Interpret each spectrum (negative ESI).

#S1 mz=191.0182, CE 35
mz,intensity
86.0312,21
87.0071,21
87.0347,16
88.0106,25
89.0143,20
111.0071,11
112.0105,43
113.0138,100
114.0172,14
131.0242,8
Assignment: Composition C6H7O7-; not identified further. This scan alone may not settle the call. Some main peaks are unassigned, so the spectrum may be mixed. RT = 13.0 min

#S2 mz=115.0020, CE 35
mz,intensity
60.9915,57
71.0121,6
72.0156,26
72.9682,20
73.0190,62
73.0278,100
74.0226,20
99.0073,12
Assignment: Tentative composition C4H3O4-. This ion alone may not settle the call. Some main peaks are unassigned, so the spectrum may be mixed. RT = 9.1 min

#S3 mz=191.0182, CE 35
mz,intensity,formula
59.0122,32,C2H3O2-
71.0123,100,C3H3O2-
73.0278,26,
85.0279,53,C4H5O2-
87.0072,31,C3H3O3-
89.0228,72,C3H5O3-
99.0072,14,C4H3O3- (C2H4O4 lost)
101.0226,28,
113.0228,25,C5H5O3- (CH2O4 lost)
161.0440,25,
Assignment: Ion C6H7O7-, likely [M-H]- of C6H8O7; structure open. This scan alone may not settle the call. Confidence 0.82. RT = 6.3 min.
Structure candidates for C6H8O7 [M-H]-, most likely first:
- Glucaro-1,4-lactone, O=C1OC(C(O)C(=O)O)C(O)C1O: 18%
- 4,5-dehydro-glucuronic acid, O=C(O)C1=C(O)C(O)C(O)C(O)O1: 11%
- Citric acid, O=C(O)CC(O)(CC(=O)O)C(=O)O: 6%
- galactaro-1,5-lactone, O=C1OC(C(=O)O)C(O)C(O)C1O: 5%
- not listed: 60%

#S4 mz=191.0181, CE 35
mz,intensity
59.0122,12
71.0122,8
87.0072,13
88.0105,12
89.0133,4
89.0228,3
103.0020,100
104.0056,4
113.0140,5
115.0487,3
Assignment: Ion C6H7O7-, likely [M-H]- of C6H8O7; structure open. Some main peaks are unassigned, so the spectrum may be mixed. RT = 8.2 min

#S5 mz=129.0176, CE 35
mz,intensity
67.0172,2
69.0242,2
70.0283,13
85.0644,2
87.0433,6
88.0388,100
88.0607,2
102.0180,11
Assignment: Tentative composition C5H5O4-. Possibly formed in the source. Some main peaks are unassigned, so the spectrum may be mixed. RT = 5.8 min

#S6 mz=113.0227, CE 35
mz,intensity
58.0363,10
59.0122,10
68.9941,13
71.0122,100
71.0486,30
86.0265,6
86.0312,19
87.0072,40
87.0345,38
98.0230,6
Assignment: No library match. No confident formula. Losses from the precursor: C2H2O to 71.0122. Low-mass fragments fit 87.0072 C3H3O3-, 71.0122 C3H3O2-, 59.0122 C2H3O2-. RT = 7.7 min

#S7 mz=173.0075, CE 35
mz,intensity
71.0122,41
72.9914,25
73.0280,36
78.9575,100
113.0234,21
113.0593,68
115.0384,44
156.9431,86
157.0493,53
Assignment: Composition C6H5O6-; not identified further. This scan alone may not settle the call. Some main peaks are unassigned, so the spectrum may be mixed. The spectrum may be mixed. RT = 6.1 min

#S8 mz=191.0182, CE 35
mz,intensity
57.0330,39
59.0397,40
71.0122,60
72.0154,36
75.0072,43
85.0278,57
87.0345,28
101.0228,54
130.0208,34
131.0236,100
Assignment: Composition C6H7O7-; not identified further. Some main peaks are unassigned, so the spectrum may be mixed. RT = 5.5 min

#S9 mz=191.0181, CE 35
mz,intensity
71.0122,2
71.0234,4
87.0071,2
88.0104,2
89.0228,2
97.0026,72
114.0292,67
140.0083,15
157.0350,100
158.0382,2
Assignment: Composition C6H7O7-; not identified further. This scan alone may not settle the call. Some main peaks are unassigned, so the spectrum may be mixed. RT = 6.8 min

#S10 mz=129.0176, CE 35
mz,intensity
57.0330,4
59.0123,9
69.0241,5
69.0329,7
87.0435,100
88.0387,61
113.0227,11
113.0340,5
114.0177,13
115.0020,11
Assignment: Tentative composition C5H5O4-. Some main peaks are unassigned, so the spectrum may be mixed. RT = 8.4 min

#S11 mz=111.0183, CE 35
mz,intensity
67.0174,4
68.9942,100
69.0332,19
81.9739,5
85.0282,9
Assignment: Composition C4H3N2O2-; not identified further. This scan alone may not settle the call. Some main peaks are unassigned, so the spectrum may be mixed. RT = 3.5 min

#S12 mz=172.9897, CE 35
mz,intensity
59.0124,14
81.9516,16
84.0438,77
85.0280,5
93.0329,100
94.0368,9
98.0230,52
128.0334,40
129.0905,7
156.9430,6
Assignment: Composition C6H5O4S-; not identified further. This scan alone may not settle the call. Some main peaks are unassigned, so the spectrum may be mixed. RT = 2.7 min

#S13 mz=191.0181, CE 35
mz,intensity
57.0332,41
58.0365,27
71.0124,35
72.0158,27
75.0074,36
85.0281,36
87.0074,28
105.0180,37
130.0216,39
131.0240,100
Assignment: Composition C6H7O7-; not identified further. Some main peaks are unassigned, so the spectrum may be mixed. RT = 5.9 min

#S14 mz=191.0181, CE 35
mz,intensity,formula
59.0123,48,C2H3O2-
71.0122,75,C3H3O2-
72.9915,23,C2HO3-
73.0279,31,C3H5O2-
75.0070,63,
83.0121,32,
85.0278,81,C4H5O2-
101.0228,100,C4H5O3- (C2H2O4 lost)
113.0226,20,
131.0241,16,
Assignment: Ion C6H7O7-, likely [M-H]- of C6H8O7; structure open. This scan alone may not settle the call. Confidence 0.86. RT = 5.0 min.
Structure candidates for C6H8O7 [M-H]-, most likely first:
- 5-[(1S)-1,2-dihydroxyethyl]-3,3-dihydroxyoxolane-2,4-dione, O=C1OC(C(O)CO)C(=O)C1(O)O: 5%
- Glucaro-1,4-lactone, O=C1OC(C(O)C(=O)O)C(O)C1O: 4%
- 5-[(1S)-1,2-dihydroxyethyl]-3,4,5-trihydroxyfuran-2-one, O=C1OC(O)(C(O)CO)C(O)=C1O: 3%
- not listed: 88%

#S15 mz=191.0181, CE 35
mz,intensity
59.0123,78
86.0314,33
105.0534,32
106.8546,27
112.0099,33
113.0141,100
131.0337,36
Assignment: Composition C6H7O7-; not identified further. This scan alone may not settle the call. Some main peaks are unassigned, so the spectrum may be mixed. RT = 9.6 min

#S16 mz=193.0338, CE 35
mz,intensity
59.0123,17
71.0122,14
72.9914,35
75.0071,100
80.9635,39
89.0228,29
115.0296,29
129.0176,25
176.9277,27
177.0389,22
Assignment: Composition C6H9O7-; not identified further. RT = 8.8 min

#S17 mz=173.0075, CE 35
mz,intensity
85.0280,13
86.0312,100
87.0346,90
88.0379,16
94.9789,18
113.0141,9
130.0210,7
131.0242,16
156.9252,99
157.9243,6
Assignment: Composition C6H5O6-; not identified further. Some main peaks are unassigned, so the spectrum may be mixed. RT = 10.5 min

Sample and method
Organism or sample type: Mus musculus
Acquired on: Thermo Q Exactive Orbitrap
Health: diabetic pregnancy (hyperglycemic)
Time: embryonic day 18
Treatment: 13C-glucose infusion of dam for 3 hours
Material: maternal serum
Genotype: Akita diabetic dam
Sample: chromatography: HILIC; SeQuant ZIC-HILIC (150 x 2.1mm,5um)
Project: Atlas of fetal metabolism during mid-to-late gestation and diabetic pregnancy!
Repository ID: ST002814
